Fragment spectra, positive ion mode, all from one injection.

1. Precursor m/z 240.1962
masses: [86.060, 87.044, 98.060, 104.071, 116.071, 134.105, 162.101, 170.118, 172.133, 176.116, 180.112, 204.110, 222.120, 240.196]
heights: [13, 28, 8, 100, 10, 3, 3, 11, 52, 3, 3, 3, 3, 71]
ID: Likely formula C14H25NO2 ([M+H]+, ion C14H26NO2+). RT 301 s.
Assigned peaks: 86.060 = C4H8NO+; 87.044 = C4H7O2+; 98.060 = C5H8NO+; 104.071 = C4H10NO2+; 116.071 = C5H10NO2+; 170.118 = C9H16NO2+ (C5H10 lost); 172.133 = C9H18NO2+ (C5H8 lost); 240.196 = C14H26NO2+ precursor
Ranked candidates for C14H25NO2 [M+H]+: 11% CC(C)=CCN(CC=C(C)C)CCCC(=O)O (in silico); 89% other

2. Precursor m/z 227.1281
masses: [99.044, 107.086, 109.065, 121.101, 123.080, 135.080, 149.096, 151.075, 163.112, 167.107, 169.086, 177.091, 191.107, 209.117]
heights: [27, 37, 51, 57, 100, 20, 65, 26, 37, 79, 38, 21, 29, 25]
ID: Likely formula C12H18O4 ([M+H]+, ion C12H19O4+). RT 305 s.
Assigned peaks: 99.044 = C5H7O2+; 107.086 = C8H11+; 109.065 = C7H9O+; 151.075 = C9H11O2+ (C3H8O2 lost); 163.112 = C11H15O+ (CH2O2 + H2O lost); 167.107 = C10H15O2+ (C2H4O2 lost); 169.086 = C9H13O3+ (C3H6O lost); 177.091 = C11H13O2+ (CH6O2 lost); 191.107 = C12H15O2+ (2 H2O lost); 209.117 = C12H17O3+ (H2O lost)

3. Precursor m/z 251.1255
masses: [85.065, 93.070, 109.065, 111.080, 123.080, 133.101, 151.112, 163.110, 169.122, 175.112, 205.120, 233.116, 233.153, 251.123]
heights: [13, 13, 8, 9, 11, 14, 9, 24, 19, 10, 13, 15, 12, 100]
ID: Mass differences fit CH2O2 to 205.120. Small ions: 169.122 C10H17O2+, 151.112 C10H15O+, 111.080 C7H11O+, 109.065 C7H9O+, 93.070 C7H9+, 85.065 C5H9O+. RT 316 s.

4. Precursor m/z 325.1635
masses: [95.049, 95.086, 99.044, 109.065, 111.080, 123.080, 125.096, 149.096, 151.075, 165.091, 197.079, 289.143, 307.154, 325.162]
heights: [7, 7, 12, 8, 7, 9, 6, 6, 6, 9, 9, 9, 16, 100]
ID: Mass differences fit H2O to 307.154, 2 H2O to 289.143. Small ions: 165.091 C10H13O2+, 151.075 C9H11O2+, 125.096 C8H13O+, 111.080 C7H11O+, 109.065 C7H9O+, 99.044 C5H7O2+, 95.086 C7H11+, 95.049 C6H7O+. Tentative formulas, best first: C11H26N4O5P+ 0.16. RT 327 s.

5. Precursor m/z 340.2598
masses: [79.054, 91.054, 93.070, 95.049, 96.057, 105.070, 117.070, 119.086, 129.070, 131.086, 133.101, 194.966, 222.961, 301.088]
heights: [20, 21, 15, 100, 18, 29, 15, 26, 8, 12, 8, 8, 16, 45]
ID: Small ions: 131.086 C10H11+, 129.070 C10H9+, 119.086 C9H11+, 117.070 C9H9+, 105.070 C8H9+, 95.049 C6H7O+, 93.070 C7H9+, 91.054 C7H7+, 79.054 C6H7+. Commonly read as 91.054 (benzyl or tropylium), though other structures fit. RT 329 s.

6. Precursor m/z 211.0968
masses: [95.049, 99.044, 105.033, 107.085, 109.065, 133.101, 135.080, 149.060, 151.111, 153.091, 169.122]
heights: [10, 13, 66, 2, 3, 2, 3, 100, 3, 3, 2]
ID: Tentatively 2-(2-Hydroxyethoxy)ethyl benzoate, O=C(OCCOCCO)c1ccccc1 (C11H14O4, [M+H]+). Class: Benzene and substituted derivatives. RT 345 s.
Assigned peaks: 95.049 = C6H7O+; 99.044 = C5H7O2+; 105.033 = C7H5O+; 149.060 = C9H9O2+ (C2H6O2 lost)
Ranked candidates for C11H14O4 [M+H]+: 55% 2-(2-Hydroxyethoxy)ethyl benzoate, O=C(OCCOCCO)c1ccccc1; 45% other

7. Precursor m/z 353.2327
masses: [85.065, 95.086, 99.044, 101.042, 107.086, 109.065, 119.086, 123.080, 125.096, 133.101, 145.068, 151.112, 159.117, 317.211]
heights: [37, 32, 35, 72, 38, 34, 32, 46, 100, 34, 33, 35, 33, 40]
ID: Likely formula C20H32O5 ([M+H]+, ion C20H33O5+). RT 356 s.
Assigned peaks: 85.065 = C5H9O+; 95.086 = C7H11+; 99.044 = C5H7O2+; 107.086 = C8H11+; 109.065 = C7H9O+; 119.086 = C9H11+; 125.096 = C8H13O+; 151.112 = C10H15O+; 159.117 = C12H15+; 317.211 = C20H29O3+ (2 H2O lost)

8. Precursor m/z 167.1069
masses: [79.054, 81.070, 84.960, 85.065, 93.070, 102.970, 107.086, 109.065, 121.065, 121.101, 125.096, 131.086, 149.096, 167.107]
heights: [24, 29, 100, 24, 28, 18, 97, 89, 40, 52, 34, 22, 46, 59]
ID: Composition C10H15O2+; not identified further. RT 358 s.
Assigned peaks: 79.054 = C6H7+ (C4H8O2 lost); 81.070 = C6H9+ (C4H6O2 lost); 85.065 = C5H9O+ (C5H6O lost); 93.070 = C7H9+ (C3H6O2 lost); 107.086 = C8H11+ (C2H4O2 lost); 109.065 = C7H9O+ (C3H6O lost); 121.065 = C8H9O+ (C2H6O lost); 125.096 = C8H13O+ (C2H2O lost); 131.086 = C10H11+ (2 H2O lost); 167.107 = C10H15O2+ precursor

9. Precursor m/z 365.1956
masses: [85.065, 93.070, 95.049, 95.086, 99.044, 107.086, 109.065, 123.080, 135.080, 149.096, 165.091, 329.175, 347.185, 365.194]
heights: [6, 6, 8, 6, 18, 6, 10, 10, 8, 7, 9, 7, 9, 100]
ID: Mass differences fit H2O to 347.185, 2 H2O to 329.175. Tentative formulas, best first: C20H29O6+ 0.85. The first would be C20H28O6 as [M+H]+. Under C20H29O6+: main product ions: 347.185 C20H27O5+, 329.175 C20H25O4+, 165.091 C10H13O2+, 109.065 C7H9O+, 107.086 C8H11+, 99.044 C5H7O2+, 95.086 C7H11+, 95.049 C6H7O+, 93.070 C7H9+, 85.065 C5H9O+. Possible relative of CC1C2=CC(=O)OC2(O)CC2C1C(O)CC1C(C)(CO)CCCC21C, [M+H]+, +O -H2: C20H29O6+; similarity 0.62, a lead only. RT 361 s.

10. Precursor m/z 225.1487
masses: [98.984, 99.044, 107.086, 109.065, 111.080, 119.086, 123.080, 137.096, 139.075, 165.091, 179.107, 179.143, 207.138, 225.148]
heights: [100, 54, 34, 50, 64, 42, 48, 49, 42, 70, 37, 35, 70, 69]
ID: Likely formula C13H20O3 ([M+H]+, ion C13H21O3+). RT 368 s.
Assigned peaks: 99.044 = C5H7O2+; 107.086 = C8H11+; 109.065 = C7H9O+; 111.080 = C7H11O+; 119.086 = C9H11+; 137.096 = C9H13O+ (C4H8O2 lost); 139.075 = C8H11O2+ (C5H10O lost); 165.091 = C10H13O2+ (C3H8O lost); 179.107 = C11H15O2+ (C2H6O lost); 179.143 = C12H19O+ (CH2O2 lost); 207.138 = C13H19O2+ (H2O lost); 225.148 = C13H21O3+ precursor

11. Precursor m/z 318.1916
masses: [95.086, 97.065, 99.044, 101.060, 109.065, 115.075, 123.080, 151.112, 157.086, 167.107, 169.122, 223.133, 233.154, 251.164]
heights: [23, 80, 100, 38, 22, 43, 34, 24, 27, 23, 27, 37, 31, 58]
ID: Tentative composition C15H28NO6+. RT 375 s.
Assigned peaks: 95.086 = C7H11+; 97.065 = C6H9O+; 99.044 = C5H7O2+; 101.060 = C5H9O2+; 109.065 = C7H9O+; 115.075 = C6H11O2+; 151.112 = C10H15O+; 157.086 = C8H13O3+; 167.107 = C10H15O2+; 169.122 = C10H17O2+; 223.133 = C13H19O3+ (C2H9NO3 lost)

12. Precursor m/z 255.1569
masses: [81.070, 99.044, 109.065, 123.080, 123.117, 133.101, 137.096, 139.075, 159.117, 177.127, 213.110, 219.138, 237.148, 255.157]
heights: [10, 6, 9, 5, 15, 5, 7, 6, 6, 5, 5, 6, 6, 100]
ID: Likely formula C12H24O4 ([M+Na]+, ion C12H24NaO4+). This ion alone may not settle the call. RT 378 s.
Assigned peaks: 81.070 = C6H9+; 99.044 = C5H7O2+; 109.065 = C7H9O+; 123.117 = C9H15+; 137.096 = C9H13O+; 139.075 = C8H11O2+; 159.117 = C12H15+ (H9NaO4 lost); 177.127 = C12H17O+ (H7NaO3 lost); 213.110 = C9H18NaO4+ (C3H6 lost); 255.157 = C12H24NaO4+ precursor

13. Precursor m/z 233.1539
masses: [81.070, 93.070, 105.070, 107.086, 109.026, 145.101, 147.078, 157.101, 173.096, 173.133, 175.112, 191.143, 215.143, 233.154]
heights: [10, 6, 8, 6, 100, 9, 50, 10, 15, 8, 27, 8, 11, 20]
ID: Composition C15H21O2+; not identified further. RT 379 s.

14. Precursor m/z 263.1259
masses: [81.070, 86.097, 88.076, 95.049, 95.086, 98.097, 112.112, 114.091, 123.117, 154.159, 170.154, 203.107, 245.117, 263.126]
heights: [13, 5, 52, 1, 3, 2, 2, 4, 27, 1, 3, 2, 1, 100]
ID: Small ions: 123.117 C9H15+, 114.091 C6H12NO+, 95.086 C7H11+, 88.076 C4H10NO+, 86.097 C5H12N+, 81.070 C6H9+. RT 384 s.

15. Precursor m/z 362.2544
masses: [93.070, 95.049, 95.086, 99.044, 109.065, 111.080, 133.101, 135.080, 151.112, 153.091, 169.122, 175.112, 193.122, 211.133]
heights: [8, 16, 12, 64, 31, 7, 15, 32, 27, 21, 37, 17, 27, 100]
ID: Tentative composition C18H36NO6+. This spectrum alone may not be enough to confirm it. RT 399 s.
Assigned peaks: 93.070 = C7H9+; 95.049 = C6H7O+; 95.086 = C7H11+; 99.044 = C5H7O2+; 109.065 = C7H9O+; 111.080 = C7H11O+; 151.112 = C10H15O+; 153.091 = C9H13O2+; 169.122 = C10H17O2+; 175.112 = C12H15O+; 193.122 = C12H17O2+

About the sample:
Source given for the study: environmental samples
Acquired on: Q Exactive
Preparation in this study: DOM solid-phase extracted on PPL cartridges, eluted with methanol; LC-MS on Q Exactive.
Run details: material: seawater dissolved organic matter (PPL extract); extract: PPL solid-phase extraction, methanol; setting: water depth 2 m
Title: DOM - Patagonia Fjord
Keywords: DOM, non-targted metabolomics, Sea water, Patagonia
